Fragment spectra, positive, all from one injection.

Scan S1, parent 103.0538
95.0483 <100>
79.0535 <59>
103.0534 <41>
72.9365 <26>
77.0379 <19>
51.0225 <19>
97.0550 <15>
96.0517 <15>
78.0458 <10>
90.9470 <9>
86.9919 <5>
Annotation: The ion is C8H7+. A better scan would help confirm this. Some main peaks are unassigned, so the spectrum may be mixed. Eluted at 5.0 min.

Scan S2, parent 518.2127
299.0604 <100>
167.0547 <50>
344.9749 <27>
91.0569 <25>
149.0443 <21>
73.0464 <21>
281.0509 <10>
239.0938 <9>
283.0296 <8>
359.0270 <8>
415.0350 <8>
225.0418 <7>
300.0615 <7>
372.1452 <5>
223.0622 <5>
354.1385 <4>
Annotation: Likely siloxane background ion. Eluted at 5.0 min.

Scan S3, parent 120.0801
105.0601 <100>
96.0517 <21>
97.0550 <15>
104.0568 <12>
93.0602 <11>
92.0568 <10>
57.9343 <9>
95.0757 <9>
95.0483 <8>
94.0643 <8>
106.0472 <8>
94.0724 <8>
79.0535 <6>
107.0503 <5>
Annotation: Ion formula probably C8H10N+. A better scan would help confirm this. Some main peaks are unassigned, so the spectrum may be mixed. Eluted at 5.0 min.

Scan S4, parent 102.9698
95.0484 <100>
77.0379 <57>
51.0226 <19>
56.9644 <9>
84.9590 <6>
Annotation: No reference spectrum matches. Formula: undetermined. Eluted at 5.1 min.

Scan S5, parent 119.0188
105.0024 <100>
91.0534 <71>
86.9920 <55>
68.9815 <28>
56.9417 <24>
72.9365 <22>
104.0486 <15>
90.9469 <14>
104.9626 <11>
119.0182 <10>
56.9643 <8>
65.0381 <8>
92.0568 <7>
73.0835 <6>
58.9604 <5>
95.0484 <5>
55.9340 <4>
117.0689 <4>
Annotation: Probably not a sample metabolite as such: magnesium adduct ion, MgC2H7O4+. Eluted at 5.1 min.

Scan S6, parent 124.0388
112.0384 <100>
96.0436 <99> <C5H6NO+ (CO lost)>
124.0383 <97> <C6H6NO2+ precursor>
81.0521 <43>
80.0487 <32> <C5H6N+ (CO2 lost)>
68.0489 <22> <C4H6N+ (C2O2 lost)>
78.0331 <14> <C5H4N+ (CH2O2 lost)>
96.0799 <12>
79.0536 <10>
97.0469 <9>
59.9297 <8>
53.0383 <7> <C4H5+ (C2HNO2 lost)>
82.0645 <6>
69.0442 <6>
55.0540 <4>
56.0491 <4>
94.0278 <4> <C5H4NO+ (CH2O lost)>
54.0335 <4> <C3H4N+ (C3H2O2 lost)>
Annotation: Likely formula C6H5NO2 ([M+H]+, ion C6H6NO2+). Eluted at 5.1 min.

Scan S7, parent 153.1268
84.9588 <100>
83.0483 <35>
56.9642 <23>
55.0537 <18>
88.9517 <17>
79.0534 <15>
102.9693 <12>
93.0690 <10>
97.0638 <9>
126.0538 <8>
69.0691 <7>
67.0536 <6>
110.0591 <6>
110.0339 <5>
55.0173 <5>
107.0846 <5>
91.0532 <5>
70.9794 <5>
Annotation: Likely formula C10H16O ([M+H]+, ion C10H17O+). Some main peaks are unassigned, so the spectrum may be mixed. Eluted at 5.1 min.

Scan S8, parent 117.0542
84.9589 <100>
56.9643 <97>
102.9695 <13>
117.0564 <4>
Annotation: Ion formula probably C5H9O3+. This spectrum alone may not be enough to confirm it. Some main peaks are unassigned, so the spectrum may be mixed. Eluted at 5.1 min.

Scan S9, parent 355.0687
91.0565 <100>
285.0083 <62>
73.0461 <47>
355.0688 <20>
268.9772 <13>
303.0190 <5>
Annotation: Likely siloxane background ion. Eluted at 5.1 min.

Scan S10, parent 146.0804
118.0642 <100>
100.0749 <76> <C5H10NO+ (CH2O2 lost)>
91.0534 <64>
82.0644 <61> <C5H8N+ (CH2O2 + H2O lost)>
100.0465 <43>
146.0804 <42> <C6H12NO3+ precursor>
81.0328 <42> <C5H5O+ (CH7NO2 lost)>
128.0697 <35> <C6H10NO2+ (H2O lost)>
55.0538 <33> <C4H7+ (C2H5NO3 lost)>
86.0593 <33> <C4H8NO+ (C2H4O2 lost)>
56.0491 <33> <C3H6N+ (C3H6O3 lost)>
83.0484 <32> <C5H7O+ (CH5NO2 lost)>
117.0563 <29>
84.0437 <23> <C4H6NO+ (C2H6O2 lost)>
70.0646 <22> <C4H8N+ (C2H4O3 lost)>
100.0207 <22>
71.0486 <21> <C4H7O+ (C2H5NO2 lost)>
110.0593 <20> <C6H8NO+ (2 H2O lost)>
55.9340 <20>
72.0438 <20> <C3H6NO+ (C3H6O2 lost)>
58.0647 <20> <C3H8N+ (C3H4O3 lost)>
58.9946 <20>
Annotation: Ion formula probably C6H12NO3+. Eluted at 5.1 min.

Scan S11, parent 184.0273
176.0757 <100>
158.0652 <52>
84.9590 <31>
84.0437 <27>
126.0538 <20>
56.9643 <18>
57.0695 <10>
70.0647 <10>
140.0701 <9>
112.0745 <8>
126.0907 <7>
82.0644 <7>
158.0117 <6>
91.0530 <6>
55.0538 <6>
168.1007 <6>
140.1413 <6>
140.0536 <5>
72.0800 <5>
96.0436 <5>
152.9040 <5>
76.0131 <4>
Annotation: Likely inorganic or metal-containing ion. A better scan would help confirm this. Eluted at 5.1 min.

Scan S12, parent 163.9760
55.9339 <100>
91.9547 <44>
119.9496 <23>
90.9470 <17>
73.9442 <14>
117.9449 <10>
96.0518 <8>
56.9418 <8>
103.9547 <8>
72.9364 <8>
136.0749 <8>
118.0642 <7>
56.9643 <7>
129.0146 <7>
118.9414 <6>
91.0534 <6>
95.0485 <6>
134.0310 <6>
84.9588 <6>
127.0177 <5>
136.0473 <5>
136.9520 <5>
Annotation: Likely inorganic or metal-containing ion. Eluted at 5.1 min.

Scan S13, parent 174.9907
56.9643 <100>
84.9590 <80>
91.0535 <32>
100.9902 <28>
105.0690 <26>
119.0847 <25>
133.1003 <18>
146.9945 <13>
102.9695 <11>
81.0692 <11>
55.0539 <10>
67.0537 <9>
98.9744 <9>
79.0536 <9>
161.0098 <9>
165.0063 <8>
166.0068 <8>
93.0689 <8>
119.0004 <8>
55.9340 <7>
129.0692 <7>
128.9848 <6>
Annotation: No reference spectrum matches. Formula: undetermined. Losses from the precursor: CO to 146.9945, C2H2O3 to 100.9902. Eluted at 5.1 min.

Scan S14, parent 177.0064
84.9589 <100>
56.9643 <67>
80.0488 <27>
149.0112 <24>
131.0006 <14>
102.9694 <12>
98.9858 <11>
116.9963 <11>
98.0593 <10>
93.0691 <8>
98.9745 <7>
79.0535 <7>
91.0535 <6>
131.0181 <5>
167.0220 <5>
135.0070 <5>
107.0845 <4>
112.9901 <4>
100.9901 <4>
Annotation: Probably not a sample metabolite as such: calcium adduct ion, CaC4H9O5+. Eluted at 5.1 min.

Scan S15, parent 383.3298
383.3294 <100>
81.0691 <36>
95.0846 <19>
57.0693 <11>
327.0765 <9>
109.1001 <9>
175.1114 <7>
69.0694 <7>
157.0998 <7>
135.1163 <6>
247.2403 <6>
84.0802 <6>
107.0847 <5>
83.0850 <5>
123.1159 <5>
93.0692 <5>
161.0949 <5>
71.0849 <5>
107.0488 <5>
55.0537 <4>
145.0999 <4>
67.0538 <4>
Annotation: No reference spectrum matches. Formula: undetermined. Small ions: 157.0998 C12H13+, 145.0999 C11H13+, 135.1163 C10H15+, 123.1159 C9H15+, 109.1001 C8H13+, 107.0847 C8H11+, 107.0488 C7H7O+, 95.0846 C7H11+, 93.0692 C7H9+, 84.0802 C5H10N+, 83.0850 C6H11+, 81.0691 C6H9+, 71.0849 C5H11+, 69.0694 C5H9+, 67.0538 C5H7+, 57.0693 C4H9+, 55.0537 C4H7+. Eluted at 5.1 min.

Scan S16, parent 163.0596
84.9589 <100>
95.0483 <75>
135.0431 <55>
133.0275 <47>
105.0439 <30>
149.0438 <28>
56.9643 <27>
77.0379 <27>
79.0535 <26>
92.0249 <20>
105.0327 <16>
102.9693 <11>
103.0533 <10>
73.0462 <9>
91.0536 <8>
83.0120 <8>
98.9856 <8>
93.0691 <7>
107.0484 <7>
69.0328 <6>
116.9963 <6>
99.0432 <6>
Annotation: Ion formula probably C6H11O5+. Eluted at 5.1 min.

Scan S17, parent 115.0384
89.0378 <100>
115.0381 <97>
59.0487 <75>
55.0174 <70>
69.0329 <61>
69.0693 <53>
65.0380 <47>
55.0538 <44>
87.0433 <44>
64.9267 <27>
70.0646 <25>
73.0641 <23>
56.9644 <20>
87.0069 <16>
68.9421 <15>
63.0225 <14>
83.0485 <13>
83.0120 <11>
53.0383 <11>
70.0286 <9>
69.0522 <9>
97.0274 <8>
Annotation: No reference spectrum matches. Formula: undetermined. Losses from the precursor: CO to 87.0433, C2H4 to 87.0069, CH2O2 to 69.0329, C2H4O2 to 55.0174. Small ions: 97.0274 C5H5O2+, 87.0433 C4H7O2+, 87.0069 C3H3O3+, 83.0485 C5H7O+, 83.0120 C4H3O2+, 70.0286 C3H4NO+, 69.0329 C4H5O+, 65.0380 C5H5+, 63.0225 C5H3+, 59.0487 C3H7O+, 55.0538 C4H7+, 55.0174 C3H3O+, 53.0383 C4H5+. Eluted at 5.1 min.

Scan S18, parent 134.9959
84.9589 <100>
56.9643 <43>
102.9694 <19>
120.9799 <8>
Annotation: Probably not a sample metabolite as such: calcium adduct ion, CaC2H7O4+. Eluted at 5.1 min.

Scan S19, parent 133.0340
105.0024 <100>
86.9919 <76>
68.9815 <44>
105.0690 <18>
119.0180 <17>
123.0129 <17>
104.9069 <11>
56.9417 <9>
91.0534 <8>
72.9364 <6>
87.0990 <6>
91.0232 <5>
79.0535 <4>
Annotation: Probably not a sample metabolite as such: magnesium adduct ion, MgC3H9O4+. Eluted at 5.1 min.

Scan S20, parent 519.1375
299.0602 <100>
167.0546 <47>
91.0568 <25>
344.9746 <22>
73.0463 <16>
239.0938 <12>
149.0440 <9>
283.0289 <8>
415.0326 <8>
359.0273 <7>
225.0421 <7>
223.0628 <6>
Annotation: Likely siloxane background ion. Eluted at 5.1 min.

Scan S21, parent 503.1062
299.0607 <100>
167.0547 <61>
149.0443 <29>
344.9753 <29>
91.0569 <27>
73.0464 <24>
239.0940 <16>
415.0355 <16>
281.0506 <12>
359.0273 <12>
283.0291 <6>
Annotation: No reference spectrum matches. Formula: undetermined. Small ions: 167.0547 C6H7N4O2+, 149.0443 C6H5N4O+. Eluted at 5.1 min.

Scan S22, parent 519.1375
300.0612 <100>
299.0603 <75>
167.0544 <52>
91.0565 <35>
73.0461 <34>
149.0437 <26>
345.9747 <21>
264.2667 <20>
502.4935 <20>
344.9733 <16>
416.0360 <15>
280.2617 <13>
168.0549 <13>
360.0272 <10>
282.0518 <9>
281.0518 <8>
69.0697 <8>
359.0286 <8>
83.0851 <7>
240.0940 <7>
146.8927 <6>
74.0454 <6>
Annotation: Likely siloxane background ion. A better scan would help confirm this. Eluted at 5.1 min.

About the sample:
Source: Homo sapiens
MS platform: Orbitrap Fusion Lumos
Preparation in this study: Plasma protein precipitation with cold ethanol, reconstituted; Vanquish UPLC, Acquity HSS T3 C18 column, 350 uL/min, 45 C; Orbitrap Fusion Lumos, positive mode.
Sample: group: suite 3 material A; material: plasma (NIST RM 8231 suite); method: C18 HSS T3, positive mode; extract: cold ethanol protein precipitation
Dataset: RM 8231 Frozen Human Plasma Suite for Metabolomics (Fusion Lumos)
